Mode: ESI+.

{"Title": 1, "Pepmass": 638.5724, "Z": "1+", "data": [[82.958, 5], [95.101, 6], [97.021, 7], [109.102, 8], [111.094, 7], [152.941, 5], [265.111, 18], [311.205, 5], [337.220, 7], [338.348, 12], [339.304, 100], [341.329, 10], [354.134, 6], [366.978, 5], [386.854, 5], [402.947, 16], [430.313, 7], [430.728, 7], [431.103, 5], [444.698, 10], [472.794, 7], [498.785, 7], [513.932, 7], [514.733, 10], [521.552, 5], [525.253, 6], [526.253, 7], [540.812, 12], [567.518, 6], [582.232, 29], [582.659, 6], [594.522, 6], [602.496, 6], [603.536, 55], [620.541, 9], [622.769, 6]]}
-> Best ion formula, uncertain: C39H76NO5+. RT 39.1 min.

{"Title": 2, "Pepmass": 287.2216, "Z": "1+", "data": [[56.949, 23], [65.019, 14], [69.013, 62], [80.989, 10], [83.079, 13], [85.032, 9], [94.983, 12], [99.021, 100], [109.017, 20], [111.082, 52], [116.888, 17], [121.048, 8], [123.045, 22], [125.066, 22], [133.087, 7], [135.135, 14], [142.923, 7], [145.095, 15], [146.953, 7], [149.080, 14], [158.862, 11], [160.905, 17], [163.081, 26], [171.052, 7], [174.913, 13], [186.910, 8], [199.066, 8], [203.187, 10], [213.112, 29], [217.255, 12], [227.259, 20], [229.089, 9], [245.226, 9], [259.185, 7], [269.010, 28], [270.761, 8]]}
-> Best ion formula, uncertain: C16H31O4+. Much of the strong signal is not assigned to this ion. RT 39.1 min.

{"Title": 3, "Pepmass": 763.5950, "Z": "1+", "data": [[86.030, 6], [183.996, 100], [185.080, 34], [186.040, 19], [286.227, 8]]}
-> Best ion formula, uncertain: C41H84N2O8P+. Another ion of the same compound would help confirm this. RT 39.1 min.

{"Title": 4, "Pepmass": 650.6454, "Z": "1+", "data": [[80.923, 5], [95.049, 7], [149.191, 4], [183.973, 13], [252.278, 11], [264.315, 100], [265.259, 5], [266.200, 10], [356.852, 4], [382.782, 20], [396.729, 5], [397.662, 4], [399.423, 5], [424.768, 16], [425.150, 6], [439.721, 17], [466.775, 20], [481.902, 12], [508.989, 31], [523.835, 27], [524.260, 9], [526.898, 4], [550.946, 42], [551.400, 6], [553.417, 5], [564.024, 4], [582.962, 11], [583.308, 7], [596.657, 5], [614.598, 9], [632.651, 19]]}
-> Best ion formula, uncertain: C42H84NO3+. This scan alone may not settle the call. Much of the strong signal is not assigned to this ion. RT 39.1 min.

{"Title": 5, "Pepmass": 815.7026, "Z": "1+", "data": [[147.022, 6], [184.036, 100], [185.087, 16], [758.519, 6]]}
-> Probably SM 42:1;O2, C47H95N2O6P, as [M+H]+. This scan alone may not settle the call. (p = 0.75). RT 39.1 min.
Peak formulas, by exact mass: 184.036 = C4H11NO5P+

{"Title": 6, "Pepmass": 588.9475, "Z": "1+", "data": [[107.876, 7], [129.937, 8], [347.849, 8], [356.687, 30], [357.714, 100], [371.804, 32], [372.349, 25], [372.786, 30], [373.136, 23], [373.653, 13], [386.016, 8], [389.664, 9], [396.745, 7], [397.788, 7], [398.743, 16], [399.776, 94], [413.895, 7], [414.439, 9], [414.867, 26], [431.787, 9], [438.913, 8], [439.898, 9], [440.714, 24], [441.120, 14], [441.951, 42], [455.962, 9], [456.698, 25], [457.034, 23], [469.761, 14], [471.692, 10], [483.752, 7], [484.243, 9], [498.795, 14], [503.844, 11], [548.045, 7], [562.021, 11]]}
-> Likely inorganic or metal-containing ion. (p = 0.65). RT 39.1 min.

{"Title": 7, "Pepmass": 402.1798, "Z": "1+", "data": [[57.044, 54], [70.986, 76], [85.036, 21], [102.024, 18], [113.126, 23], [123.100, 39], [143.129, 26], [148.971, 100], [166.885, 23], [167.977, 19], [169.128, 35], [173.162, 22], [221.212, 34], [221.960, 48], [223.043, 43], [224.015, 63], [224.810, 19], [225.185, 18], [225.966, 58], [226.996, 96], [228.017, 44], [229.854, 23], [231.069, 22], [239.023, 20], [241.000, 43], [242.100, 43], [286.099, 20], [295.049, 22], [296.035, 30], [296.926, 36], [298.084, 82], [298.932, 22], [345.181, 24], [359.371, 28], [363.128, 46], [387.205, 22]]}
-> Unassigned. RT 39.1 min.

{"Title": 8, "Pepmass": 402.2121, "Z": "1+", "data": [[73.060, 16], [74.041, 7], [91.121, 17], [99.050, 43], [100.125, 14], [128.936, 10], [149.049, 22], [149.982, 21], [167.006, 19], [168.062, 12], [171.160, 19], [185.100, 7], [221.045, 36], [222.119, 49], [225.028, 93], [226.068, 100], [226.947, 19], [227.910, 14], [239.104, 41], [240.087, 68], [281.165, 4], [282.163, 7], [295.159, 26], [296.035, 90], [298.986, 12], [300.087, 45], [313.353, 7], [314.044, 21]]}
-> Best ion formula, uncertain: C19H32NO8+. Much of the strong signal is not assigned to this ion. RT 39.1 min.

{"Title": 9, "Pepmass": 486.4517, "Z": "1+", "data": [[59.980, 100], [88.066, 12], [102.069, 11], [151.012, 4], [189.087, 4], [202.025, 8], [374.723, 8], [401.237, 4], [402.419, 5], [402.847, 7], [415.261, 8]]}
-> Best ion formula, uncertain: C29H60NO4+. Much of the strong signal is not assigned to this ion. RT 39.1 min.

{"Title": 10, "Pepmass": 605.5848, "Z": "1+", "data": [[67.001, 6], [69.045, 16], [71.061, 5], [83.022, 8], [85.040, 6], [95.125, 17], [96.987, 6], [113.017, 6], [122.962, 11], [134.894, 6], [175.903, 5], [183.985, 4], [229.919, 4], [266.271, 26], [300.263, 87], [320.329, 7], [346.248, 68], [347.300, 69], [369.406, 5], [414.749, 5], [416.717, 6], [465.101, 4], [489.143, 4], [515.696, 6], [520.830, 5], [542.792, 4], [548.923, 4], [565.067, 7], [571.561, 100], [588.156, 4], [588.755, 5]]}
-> Unassigned. RT 39.1 min.

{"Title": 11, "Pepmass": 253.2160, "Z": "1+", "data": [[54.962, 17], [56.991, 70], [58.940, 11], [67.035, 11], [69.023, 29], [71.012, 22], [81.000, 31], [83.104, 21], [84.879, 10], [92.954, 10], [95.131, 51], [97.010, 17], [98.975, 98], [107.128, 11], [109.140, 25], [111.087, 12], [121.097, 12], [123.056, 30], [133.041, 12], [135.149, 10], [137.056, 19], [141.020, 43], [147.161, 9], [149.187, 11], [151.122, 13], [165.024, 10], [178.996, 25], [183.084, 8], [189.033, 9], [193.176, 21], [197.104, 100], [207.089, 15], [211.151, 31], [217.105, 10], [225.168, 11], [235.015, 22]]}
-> No annotation. RT 39.1 min.

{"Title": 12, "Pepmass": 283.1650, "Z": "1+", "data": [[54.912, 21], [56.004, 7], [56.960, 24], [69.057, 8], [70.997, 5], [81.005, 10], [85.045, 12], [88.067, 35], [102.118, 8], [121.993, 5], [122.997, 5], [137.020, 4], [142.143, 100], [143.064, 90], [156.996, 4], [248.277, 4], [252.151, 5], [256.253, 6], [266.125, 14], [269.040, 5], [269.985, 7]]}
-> Best ion formula, uncertain: C14H23N2O4+. This scan alone may not settle the call. Much of the strong signal is not assigned to this ion. RT 39.1 min.

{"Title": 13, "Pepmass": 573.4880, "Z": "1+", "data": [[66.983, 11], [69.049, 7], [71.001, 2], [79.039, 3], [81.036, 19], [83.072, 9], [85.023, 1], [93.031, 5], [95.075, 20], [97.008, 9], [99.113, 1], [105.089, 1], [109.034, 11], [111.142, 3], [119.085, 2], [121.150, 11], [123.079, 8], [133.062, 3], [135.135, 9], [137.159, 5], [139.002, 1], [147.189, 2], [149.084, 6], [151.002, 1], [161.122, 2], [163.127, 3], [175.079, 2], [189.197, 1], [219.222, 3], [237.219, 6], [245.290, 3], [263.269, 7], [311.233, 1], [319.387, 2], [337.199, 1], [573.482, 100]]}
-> No confident match or formula. RT 39.1 min.

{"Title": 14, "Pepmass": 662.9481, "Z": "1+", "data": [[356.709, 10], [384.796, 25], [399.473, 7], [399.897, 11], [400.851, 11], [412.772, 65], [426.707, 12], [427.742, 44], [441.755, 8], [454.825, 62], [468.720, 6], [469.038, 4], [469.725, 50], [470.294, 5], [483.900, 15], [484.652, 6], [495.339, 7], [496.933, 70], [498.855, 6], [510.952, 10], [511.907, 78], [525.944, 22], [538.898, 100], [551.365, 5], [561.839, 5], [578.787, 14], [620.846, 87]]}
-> Likely inorganic or metal-containing ion. (p = 0.65). RT 39.1 min.

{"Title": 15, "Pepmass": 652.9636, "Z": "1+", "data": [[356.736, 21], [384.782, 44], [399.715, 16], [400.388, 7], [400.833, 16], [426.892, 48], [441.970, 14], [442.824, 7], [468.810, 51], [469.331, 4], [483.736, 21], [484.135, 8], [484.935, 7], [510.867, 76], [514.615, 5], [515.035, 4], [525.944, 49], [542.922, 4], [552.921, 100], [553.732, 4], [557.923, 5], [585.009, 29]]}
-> Likely inorganic or metal-containing ion. (p = 0.65). RT 39.1 min.

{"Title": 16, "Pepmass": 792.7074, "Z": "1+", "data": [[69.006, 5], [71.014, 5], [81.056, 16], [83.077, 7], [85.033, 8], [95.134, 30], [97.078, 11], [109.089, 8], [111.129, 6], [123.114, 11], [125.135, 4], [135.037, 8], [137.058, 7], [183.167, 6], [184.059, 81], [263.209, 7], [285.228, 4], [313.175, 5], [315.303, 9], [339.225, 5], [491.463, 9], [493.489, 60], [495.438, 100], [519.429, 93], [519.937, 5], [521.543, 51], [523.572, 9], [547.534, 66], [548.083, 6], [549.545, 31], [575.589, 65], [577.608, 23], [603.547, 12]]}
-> Best ion formula, uncertain: C49H94NO6+. RT 39.1 min.

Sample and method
Sample origin: Homo sapiens
Instrument: Orbitrap Eclipse
Preparation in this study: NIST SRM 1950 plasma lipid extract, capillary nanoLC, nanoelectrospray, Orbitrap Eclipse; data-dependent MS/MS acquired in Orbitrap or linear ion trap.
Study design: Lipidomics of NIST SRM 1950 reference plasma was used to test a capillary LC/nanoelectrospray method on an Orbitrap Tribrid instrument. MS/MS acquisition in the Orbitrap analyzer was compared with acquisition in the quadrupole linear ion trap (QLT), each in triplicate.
Method: MS/MS in quadrupole linear ion trap
Material: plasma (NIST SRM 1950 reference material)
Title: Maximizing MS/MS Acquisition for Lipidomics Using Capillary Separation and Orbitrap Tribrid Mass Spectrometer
Keywords: lipidomics, nanoLC, tribrid instrument
